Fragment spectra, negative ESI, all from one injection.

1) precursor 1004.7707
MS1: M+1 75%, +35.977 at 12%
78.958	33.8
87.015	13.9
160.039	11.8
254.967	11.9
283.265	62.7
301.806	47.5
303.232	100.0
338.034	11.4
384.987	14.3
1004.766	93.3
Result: Tentative composition C59H107NO9P-. A better scan would help confirm this. Eluted at 8.5 min. CE 40.

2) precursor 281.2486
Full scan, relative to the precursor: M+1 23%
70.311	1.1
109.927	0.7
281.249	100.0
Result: Tentative composition C18H33O2-. A better scan would help confirm this. Eluted at 8.4 min. CE 40.

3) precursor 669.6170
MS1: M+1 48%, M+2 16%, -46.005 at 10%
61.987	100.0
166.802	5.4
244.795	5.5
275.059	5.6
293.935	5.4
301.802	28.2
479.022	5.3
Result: Likely inorganic or metal-containing ion. Estimated probability 0.65. Eluted at 8.6 min. CE 40.

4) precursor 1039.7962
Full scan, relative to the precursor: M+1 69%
124.833	4.9
235.953	4.7
255.233	5.9 C16H31O2-
281.249	100.0 C18H33O2-
283.266	10.2
301.788	5.9
411.012	4.5
1039.799	35.9 C60H112O11P- (precursor)
Result: [M-H]- of C60H113O11P; a weak lead is CCCCCCCCC=CCCCCCCCCCC(=O)OC(COC(=O)CCCCCCCC=CCCCCCCCC)COP(=O)(O)OCC(CO)OC(=O)CCCCCCCCCCCCCCC or something close to it. Class: Glycerophospholipids. Estimated probability 0.52. Eluted at 8.6 min. CE 40.
Candidates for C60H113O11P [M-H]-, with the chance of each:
CCCCCCCCC=CCCCCCCCC(=O)OC(CO)COP(=O)(O)OCC(COC(=O)CCCCCCCCCCCCCCCCC)OC(=O)CCCCCCCC=CCCCCCCCC 0.30
CCCCCCCCC=CCCCCCCCCCC(=O)OCC(COP(=O)(O)OCC(CO)OC(=O)CCCCCCCCCCCCCCC)OC(=O)CCCCCCCC=CCCCCCCCC 0.08
CCCCCCCCC=CCCCCCCCCCC(=O)OC(COC(=O)CCCCCCCC=CCCCCCCCC)COP(=O)(O)OCC(CO)OC(=O)CCCCCCCCCCCCCCC 0.08
something else 0.54

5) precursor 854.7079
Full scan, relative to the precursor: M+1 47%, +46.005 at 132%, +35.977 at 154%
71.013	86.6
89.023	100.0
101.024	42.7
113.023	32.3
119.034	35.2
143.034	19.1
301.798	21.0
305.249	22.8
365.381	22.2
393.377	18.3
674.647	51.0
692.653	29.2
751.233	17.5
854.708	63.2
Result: Tentative composition C50H96NO9-. A better scan would help confirm this. Eluted at 8.5 min. CE 40.

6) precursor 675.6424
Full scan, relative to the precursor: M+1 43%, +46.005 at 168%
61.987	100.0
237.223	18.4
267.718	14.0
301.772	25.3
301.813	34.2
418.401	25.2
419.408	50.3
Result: Likely inorganic or metal-containing ion. A better scan would help confirm this. Estimated probability 0.78. Eluted at 8.7 min. CE 40.

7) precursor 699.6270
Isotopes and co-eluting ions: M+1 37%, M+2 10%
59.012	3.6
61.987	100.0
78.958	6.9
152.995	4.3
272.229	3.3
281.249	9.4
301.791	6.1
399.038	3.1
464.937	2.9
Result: Likely inorganic or metal-containing ion. Estimated probability 0.80. Eluted at 8.6 min. CE 40.

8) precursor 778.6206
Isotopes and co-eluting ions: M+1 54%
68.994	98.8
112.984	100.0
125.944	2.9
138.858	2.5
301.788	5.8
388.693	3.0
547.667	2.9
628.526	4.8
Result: Tentative composition C44H83F3NO6-. This ion alone may not settle the call. Eluted at 8.4 min. CE 40.

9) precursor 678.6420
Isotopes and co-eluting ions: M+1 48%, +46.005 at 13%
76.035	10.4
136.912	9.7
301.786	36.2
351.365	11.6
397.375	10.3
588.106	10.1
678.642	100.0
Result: Tentative composition C43H84NO4-. A better scan would help confirm this. Eluted at 8.6 min. CE 40.

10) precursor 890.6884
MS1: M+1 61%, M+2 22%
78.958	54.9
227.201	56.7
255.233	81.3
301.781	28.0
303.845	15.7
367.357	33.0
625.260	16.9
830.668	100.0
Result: Ion formula C49H97NO10P-; adduct and structure open. Eluted at 8.4 min. CE 40.

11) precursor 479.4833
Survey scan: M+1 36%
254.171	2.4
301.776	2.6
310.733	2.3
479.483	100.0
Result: Tentative composition C32H63O2-. A better scan would help confirm this. Eluted at 8.7 min. CE 40.

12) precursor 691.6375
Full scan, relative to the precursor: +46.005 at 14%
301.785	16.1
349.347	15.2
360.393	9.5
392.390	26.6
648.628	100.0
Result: Likely inorganic or metal-containing ion. A better scan would help confirm this. Estimated probability 0.78. Eluted at 8.7 min. CE 40.

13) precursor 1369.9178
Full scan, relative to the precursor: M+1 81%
96.968	6.5
152.995	51.9 C3H6O5P-
253.217	100.0 C16H29O2-
279.233	30.7 C18H31O2-
281.251	4.2
301.780	3.2
389.210	18.6 C19H34O6P-
407.219	5.4 C19H36O7P-
415.223	6.3
643.435	32.6
669.452	29.4
779.428	3.4
805.449	3.1
1369.917	92.6 C75H135O17P2- (precursor)
Result: C75H135O17P2-; most likely C75H136O17P2 as [M-H]-. No structure assigned. Class: Glycerophospholipids. Estimated probability 0.72. Eluted at 8.4 min. CE 40.

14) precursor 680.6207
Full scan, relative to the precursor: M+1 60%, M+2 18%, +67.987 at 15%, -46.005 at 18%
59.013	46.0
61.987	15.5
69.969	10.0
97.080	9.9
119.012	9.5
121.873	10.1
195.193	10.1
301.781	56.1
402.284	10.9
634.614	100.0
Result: Ion formula C42H82NO5-; adduct and structure open. A better scan would help confirm this. Eluted at 8.4 min. CE 40.

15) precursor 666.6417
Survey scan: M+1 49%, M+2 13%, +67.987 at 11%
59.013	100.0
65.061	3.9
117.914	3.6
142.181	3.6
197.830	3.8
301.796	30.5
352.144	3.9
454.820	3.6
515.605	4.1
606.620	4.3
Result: Tentative composition C42H84NO4-. Eluted at 8.7 min. CE 40.

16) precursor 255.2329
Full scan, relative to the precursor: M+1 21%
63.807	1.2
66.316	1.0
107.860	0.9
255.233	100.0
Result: Tentative composition C16H31O2-. A better scan would help confirm this. Eluted at 8.6 min. CE 40.

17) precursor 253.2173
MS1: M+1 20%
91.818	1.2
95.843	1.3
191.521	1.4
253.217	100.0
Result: Tentative composition C16H29O2-. A better scan would help confirm this. Eluted at 8.5 min. CE 40.

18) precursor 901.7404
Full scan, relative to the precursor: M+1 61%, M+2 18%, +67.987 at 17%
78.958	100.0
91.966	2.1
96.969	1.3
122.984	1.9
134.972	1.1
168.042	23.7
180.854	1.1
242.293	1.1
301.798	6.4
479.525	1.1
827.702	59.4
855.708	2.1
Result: Ion formula C51H102N2O8P-; adduct and structure open. Eluted at 8.4 min. CE 40.

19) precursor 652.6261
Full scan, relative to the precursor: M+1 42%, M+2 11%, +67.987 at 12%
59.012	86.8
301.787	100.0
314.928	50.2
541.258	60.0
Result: Tentative composition C41H82NO4-. Much of the strong signal is not assigned to this ion. Eluted at 8.6 min. CE 40.

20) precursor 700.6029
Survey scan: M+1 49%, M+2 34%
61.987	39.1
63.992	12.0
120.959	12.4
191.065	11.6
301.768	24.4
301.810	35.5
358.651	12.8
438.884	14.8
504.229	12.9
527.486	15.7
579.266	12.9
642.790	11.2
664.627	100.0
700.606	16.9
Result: Tentative composition C42H83ClNO4-. This ion alone may not settle the call. Eluted at 8.4 min. CE 40.

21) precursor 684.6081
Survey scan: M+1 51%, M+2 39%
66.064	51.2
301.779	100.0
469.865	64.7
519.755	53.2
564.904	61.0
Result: Likely inorganic or metal-containing ion. Estimated probability 0.65. Eluted at 8.7 min. CE 40.

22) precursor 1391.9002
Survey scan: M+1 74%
122.039	2.9
152.995	22.6
253.217	64.1 C16H29O2-
254.944	5.5 C3H6NaO8P2-
279.232	19.1 C18H31O2-
301.791	3.4
801.414	4.5
1391.898	100.0 C75H134NaO17P2- (precursor)
Result: Tentatively the lipid CL 66:5 (C75H136O17P2, [M+Na-2H]-). This ion alone may not settle the call. Estimated probability 0.52. Eluted at 8.4 min. CE 40.

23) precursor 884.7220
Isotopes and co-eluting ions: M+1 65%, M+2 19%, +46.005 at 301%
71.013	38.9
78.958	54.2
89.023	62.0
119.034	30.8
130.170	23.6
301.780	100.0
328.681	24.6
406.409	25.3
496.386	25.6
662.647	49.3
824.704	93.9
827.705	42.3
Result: Tentative composition C51H98NO10-. Eluted at 8.4 min. CE 40.

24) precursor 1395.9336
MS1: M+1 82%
96.968	4.6
152.995	52.4 C3H6O5P-
253.217	100.0 C16H29O2-
279.233	40.2 C18H31O2-
281.249	5.5 C18H33O2-
305.249	9.5
389.209	14.9 C19H34O6P-
407.219	4.3 C19H36O7P-
415.225	5.7 C21H36O6P-
643.434	14.4
667.432	3.2
669.452	20.9
695.466	16.8
1395.933	85.4 C77H137O17P2- (precursor)
Result: Tentative composition C77H137O17P2-. Estimated probability 0.53. Eluted at 8.5 min. CE 40.

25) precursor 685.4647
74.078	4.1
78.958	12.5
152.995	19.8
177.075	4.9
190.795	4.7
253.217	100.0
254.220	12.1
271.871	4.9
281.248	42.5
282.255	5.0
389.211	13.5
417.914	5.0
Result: Likely multiply charged ion. This ion alone may not settle the call. Estimated probability 0.90. The spectrum may be mixed. Eluted at 8.7 min. CE 40.

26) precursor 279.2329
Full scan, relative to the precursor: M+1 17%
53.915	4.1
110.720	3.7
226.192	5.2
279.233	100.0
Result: Tentative composition C18H31O2-. A better scan would help confirm this. Eluted at 8.4 min. CE 40.

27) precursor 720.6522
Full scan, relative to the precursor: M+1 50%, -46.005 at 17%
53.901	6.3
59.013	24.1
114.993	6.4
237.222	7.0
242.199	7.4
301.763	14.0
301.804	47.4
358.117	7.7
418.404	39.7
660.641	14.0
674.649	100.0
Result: Tentative composition C45H86NO5-. A better scan would help confirm this. Eluted at 8.7 min. CE 40.

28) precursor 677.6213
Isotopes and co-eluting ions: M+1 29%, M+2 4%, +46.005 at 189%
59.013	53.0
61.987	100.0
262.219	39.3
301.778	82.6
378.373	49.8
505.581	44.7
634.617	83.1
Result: Likely inorganic or metal-containing ion. Estimated probability 0.80. Eluted at 8.4 min. CE 40.

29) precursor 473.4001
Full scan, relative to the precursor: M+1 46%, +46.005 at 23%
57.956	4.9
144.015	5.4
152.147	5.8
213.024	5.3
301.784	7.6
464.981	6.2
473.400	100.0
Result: Tentative composition C31H53O3-. A better scan would help confirm this. Eluted at 8.7 min. CE 40.

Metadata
Source: Homo sapiens
Instrument: Thermo Q Exactive HF hybrid Orbitrap
Sample metadata: treatment: mock infection (DMEM only); strain: A549; time: 4 days; material: A549 cells
Data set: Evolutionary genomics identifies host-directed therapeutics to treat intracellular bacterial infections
